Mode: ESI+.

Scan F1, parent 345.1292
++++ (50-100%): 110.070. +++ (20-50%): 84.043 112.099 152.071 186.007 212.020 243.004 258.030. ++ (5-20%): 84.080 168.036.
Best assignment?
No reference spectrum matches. Formula: undetermined. Fragments with one fitting formula: 84.080 C5H10N+. Elutes at 179 s.

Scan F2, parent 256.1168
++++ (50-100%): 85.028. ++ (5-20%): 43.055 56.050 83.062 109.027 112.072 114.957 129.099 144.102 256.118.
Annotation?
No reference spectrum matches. Candidate ion formulas, none certain: C12H18NO5+ (score 0.20, explains 49%). Fragments with one fitting formula: 144.102 C7H14NO2+, 85.028 C4H5O2+, 56.050 C3H6N+, 43.055 C3H7+. Elutes at 180 s.

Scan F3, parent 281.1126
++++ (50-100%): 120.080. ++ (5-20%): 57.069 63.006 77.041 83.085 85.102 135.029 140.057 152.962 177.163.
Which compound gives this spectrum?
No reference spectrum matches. Candidate ion formulas, none certain: C13H17N2O5+ (score 0.48, explains 57%). Fragments with one fitting formula: 120.080 C8H10N+, 85.102 C6H13+, 83.085 C6H11+, 57.069 C4H9+. Elutes at 182 s.

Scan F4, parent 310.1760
++++ (50-100%): 70.066 213.123 [C10H17N2O3+ loss of C5H7NO]. +++ (20-50%): 116.070 [C5H10NO2+] 126.055 [C6H8NO2+]. ++ (5-20%): 57.069 [C4H9+] 98.060 [C5H8NO+] 99.089 190.015 263.115 278.809.
What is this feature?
The ion is C15H24N3O4+. Likely class: Polypeptides. Elutes at 184 s.

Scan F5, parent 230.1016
++++ (50-100%): 184.096 [C9H14NO3+ loss of CH2O2]. +++ (20-50%): 130.050 [C5H8NO3+]. ++ (5-20%): 55.055 59.049 [C3H7O+] 70.065 [C4H8N+] 72.081 [C4H10N+] 98.062 101.058 [C5H9O2+] 156.888 182.933.
What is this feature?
Likely formula C10H15NO5 ([M+H]+, ion C10H16NO5+). Likely class: Carboxylic acids and derivatives. Elutes at 184 s.
Candidates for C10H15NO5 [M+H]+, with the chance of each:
  CC(C)C(C(=O)O)N1C(=O)CCC1C(=O)O (in silico): 16%
  CC(C)C(C(=O)O)N1CC(C(=O)O)CC1=O: 5%
  none of these: 79%

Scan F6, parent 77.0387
++++ (50-100%): 51.023 [C4H3+ loss of C2H2]. +++ (20-50%): 50.015 [C4H2+•]. ++ (5-20%): 46.987. + (0-5%): 60.989.
Best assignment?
Ion formula probably C6H5+. May be an in-source fragment. Elutes at 191 s.

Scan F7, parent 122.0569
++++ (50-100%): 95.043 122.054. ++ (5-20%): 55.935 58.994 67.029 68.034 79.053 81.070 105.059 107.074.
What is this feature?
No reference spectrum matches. Formula: undetermined. Fragments with one fitting formula: 67.029 C3H3N2+. Elutes at 194 s.

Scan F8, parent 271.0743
++++ (50-100%): 140.016 [C6H6NOS+]. +++ (20-50%): 100.039 [C4H6NO2+] 182.024 188.962 208.042 [C10H10NO2S+ loss of CH5NO2] 224.909. ++ (5-20%): 52.948 197.916 197.954 209.869.
Best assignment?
Likely formula C11H14N2O4S ([M+H]+, ion C11H15N2O4S+). Elutes at 196 s.
Candidates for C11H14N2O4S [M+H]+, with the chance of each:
  3-(Cystein-S-yl)paracetamol, CC(=O)Nc1ccc(O)c(SCC(N)C(=O)O)c1: 29%
  CC(=O)Nc1ccc(SCC(N)C(=O)O)cc1O (in silico): 10%
  none of these: 61%

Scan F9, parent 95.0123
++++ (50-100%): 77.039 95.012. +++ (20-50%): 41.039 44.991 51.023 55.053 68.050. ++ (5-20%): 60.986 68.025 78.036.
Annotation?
Likely formula C5H2O2 ([M+H]+, ion C5H3O2+). Some main peaks are unassigned, so the spectrum may be mixed. Elutes at 199 s.

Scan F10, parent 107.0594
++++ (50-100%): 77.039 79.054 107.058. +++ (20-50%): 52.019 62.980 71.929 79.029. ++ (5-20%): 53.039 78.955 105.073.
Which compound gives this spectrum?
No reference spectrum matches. Formula: undetermined. Fragments with one fitting formula: 79.054 C6H7+, 77.039 C6H5+, 53.039 C4H5+, 52.019 C3H2N+. Elutes at 203 s.

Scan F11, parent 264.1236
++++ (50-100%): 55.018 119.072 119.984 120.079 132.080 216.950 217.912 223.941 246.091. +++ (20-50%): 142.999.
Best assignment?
Likely formula C14H17NO4 ([M+H]+, ion C14H18NO4+). Some main peaks are unassigned, so the spectrum may be mixed. Elutes at 204 s.

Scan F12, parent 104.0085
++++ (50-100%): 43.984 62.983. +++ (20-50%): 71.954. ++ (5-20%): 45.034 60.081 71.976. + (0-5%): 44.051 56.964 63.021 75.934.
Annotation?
Reads as inorganic or metal-containing ion. Elutes at 206 s.

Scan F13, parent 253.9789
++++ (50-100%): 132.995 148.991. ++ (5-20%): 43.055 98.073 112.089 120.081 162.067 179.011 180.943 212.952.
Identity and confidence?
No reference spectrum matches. Formula: undetermined. Fragments with one fitting formula: 43.055 C3H7+. Elutes at 207 s.

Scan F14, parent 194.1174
++++ (50-100%): 58.066 [C3H8N+] 135.044 [C8H7O2+ loss of C3H9N]. +++ (20-50%): 94.064 [C6H8N+] 113.963 132.043 [C8H6NO+ loss of C3H10O] 134.059 [C8H8NO+ loss of C3H8O] 134.911 135.091. ++ (5-20%): 107.048 [C7H7O+ loss of C4H9NO] 133.979.
Identity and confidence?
Likely formula C11H15NO2 ([M+H]+, ion C11H16NO2+). Elutes at 210 s.

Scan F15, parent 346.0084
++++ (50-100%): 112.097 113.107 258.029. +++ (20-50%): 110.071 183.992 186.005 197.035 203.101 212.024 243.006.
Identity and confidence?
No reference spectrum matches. Formula: undetermined. Fragments with one fitting formula: 113.107 C6H13N2+. Elutes at 211 s.

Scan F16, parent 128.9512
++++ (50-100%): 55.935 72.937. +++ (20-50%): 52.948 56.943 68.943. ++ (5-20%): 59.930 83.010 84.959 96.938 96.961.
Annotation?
Reads as inorganic or metal-containing ion. Elutes at 212 s.

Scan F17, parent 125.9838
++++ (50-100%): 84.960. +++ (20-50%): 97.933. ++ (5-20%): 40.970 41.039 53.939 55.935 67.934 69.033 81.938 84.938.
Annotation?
Reads as inorganic or metal-containing ion. Elutes at 213 s.

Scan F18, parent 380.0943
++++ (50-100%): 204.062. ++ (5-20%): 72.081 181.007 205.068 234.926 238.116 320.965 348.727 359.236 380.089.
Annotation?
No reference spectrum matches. Candidate ion formulas, none certain: C19H17F3NO2S+ (score 0.14, explains 52%). Mass differences fit C6H8O6 to 204.062. Fragments with one fitting formula: 72.081 C4H10N+. Elutes at 213 s.

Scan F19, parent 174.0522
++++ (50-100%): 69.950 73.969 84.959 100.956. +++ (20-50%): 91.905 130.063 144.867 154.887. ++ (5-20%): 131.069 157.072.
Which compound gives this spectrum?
Ion formula probably C8H9NNaO2+. Another ion of the same compound would help confirm this. Some main peaks are unassigned, so the spectrum may be mixed. Elutes at 214 s.

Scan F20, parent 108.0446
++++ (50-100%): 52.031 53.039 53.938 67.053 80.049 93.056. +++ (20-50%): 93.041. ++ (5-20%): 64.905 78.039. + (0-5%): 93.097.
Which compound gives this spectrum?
Likely formula C6H5NO ([M+H]+, ion C6H6NO+). Elutes at 215 s.

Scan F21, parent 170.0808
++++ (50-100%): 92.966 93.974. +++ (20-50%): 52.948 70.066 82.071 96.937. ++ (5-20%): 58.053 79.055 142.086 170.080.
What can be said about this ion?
Likely formula C8H11NO3 ([M+H]+, ion C8H12NO3+). Some main peaks are unassigned, so the spectrum may be mixed. Elutes at 215 s.

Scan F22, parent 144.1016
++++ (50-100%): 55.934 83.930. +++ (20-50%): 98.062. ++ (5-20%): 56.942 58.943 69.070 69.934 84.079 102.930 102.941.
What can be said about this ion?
Ion formula probably C7H14NO2+. Some main peaks are unassigned, so the spectrum may be mixed. Elutes at 216 s.

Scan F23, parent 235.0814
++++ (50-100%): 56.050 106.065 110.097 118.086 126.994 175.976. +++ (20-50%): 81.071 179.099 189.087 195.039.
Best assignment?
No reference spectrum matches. Formula: undetermined. Fragments with one fitting formula: 106.065 C7H8N+, 56.050 C3H6N+. Elutes at 218 s.

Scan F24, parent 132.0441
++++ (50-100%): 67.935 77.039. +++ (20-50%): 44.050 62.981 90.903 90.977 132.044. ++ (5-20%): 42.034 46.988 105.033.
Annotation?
Ion formula probably C8H6NO+. Some main peaks are unassigned, so the spectrum may be mixed. Elutes at 221 s.

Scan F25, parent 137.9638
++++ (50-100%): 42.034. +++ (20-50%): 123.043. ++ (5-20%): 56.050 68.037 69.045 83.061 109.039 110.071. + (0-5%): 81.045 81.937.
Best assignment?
Likely iron adduct ion: FeC4H4NO+. Elutes at 222 s.

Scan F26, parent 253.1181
++++ (50-100%): 60.045 [C2H6NO+] 120.081 [C8H10N+]. +++ (20-50%): 91.056 162.090 [C10H12NO+ loss of C2H5NO3] 163.079 166.085 [C9H12NO2+ loss of C3H5NO2] 207.111 [C11H15N2O2+ loss of CH2O2] 234.992 235.997. ++ (5-20%): 95.083.
What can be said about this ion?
[M+H]+ of C12H16N2O4; a weak lead is Ser-phe, NC(CO)C(=O)NC(Cc1ccccc1)C(=O)O or something close to it. Likely class: Carboxylic acids and derivatives. Elutes at 223 s.
Candidates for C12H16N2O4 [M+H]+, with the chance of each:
  Ser-phe, NC(CO)C(=O)NC(Cc1ccccc1)C(=O)O: 32%
  H-Phe-Ser-OH, NC(Cc1ccccc1)C(=O)NC(CO)C(=O)O: 3%
  none of these: 65%

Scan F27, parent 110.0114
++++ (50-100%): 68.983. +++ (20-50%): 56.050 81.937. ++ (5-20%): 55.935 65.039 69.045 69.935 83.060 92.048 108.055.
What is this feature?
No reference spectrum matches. Formula: undetermined. Elutes at 225 s.

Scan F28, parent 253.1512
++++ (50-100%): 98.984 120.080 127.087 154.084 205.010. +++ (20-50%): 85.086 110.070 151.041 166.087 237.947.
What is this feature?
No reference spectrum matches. Formula: undetermined. Elutes at 225 s.

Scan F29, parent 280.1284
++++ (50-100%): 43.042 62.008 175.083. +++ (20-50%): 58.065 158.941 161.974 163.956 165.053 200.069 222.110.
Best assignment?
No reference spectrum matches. Formula: undetermined. Fragments with one fitting formula: 58.065 C3H8N+. Elutes at 227 s.

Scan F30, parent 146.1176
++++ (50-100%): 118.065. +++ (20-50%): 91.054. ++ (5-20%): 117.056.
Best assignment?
The ion is C7H16NO2+. Some main peaks are unassigned, so the spectrum may be mixed. Elutes at 228 s.

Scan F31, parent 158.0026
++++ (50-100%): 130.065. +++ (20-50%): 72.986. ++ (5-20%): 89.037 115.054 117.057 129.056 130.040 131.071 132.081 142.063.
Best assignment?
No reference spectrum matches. Formula: undetermined. Elutes at 229 s.

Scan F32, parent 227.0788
++++ (50-100%): 96.006 [C2H3NNaO2+]. +++ (20-50%): 70.066 [C4H8N+] 130.062 [C7H9NNa+ loss of C4H3NO2] 182.058 [C10H9NNaO+ loss of CH3NO] 227.076 [precursor]. ++ (5-20%): 94.065 [C6H8N+] 97.040 [C4H5N2O+] 113.095 114.056 210.055.
What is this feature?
[M+Na]+ of C11H12N2O2, probably Tryptophan, NC(Cc1c[nH]c2ccccc12)C(=O)O. Likely class: Indoles and derivatives. Elutes at 231 s.
Candidates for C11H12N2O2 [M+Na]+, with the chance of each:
  Tryptophan, NC(Cc1c[nH]c2ccccc12)C(=O)O: 87%
  none of these: 13%

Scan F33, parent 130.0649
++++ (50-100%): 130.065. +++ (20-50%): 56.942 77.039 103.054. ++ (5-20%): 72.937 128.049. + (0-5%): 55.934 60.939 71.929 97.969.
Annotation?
The ion is C9H8N+. May be an in-source fragment. Elutes at 233 s.

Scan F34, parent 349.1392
++++ (50-100%): 130.064 [C9H8N+] 188.071 229.097 [C13H13N2O2+]. +++ (20-50%): 146.060 [C9H8NO+] 156.081 [C11H10N+] 158.092 175.117 202.085 [C12H12NO2+] 276.122 [C15H18NO4+ loss of C2H3NO2] 332.111 [C17H18NO6+ loss of NH3].
Annotation?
The ion is C17H21N2O6+. Elutes at 234 s.
Candidates, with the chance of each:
  1-beta-D-Glucopyranosyl-L-tryptophan, NC(Cc1cn(C2OC(CO)C(O)C(O)C2O)c2ccccc12)C(=O)O as [M+H-H2O]+: 20%
  Tryptophan 2-C-mannoside, NC(Cc1c(C2OC(CO)C(O)C(O)C2O)[nH]c2ccccc12)C(=O)O as [M+H-H2O]+: 13%
  O=C(O)CCCC(NC(Cc1c[nH]c2ccccc12)C(=O)O)C(=O)O as [M+H]+: 6%
  none of these: 61%

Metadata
Sample origin: Homo sapiens
Instrument: 6545 Q-TOF LC/MS
Dose: 5 uL injection
Method: reversed-phase LC
Dataset: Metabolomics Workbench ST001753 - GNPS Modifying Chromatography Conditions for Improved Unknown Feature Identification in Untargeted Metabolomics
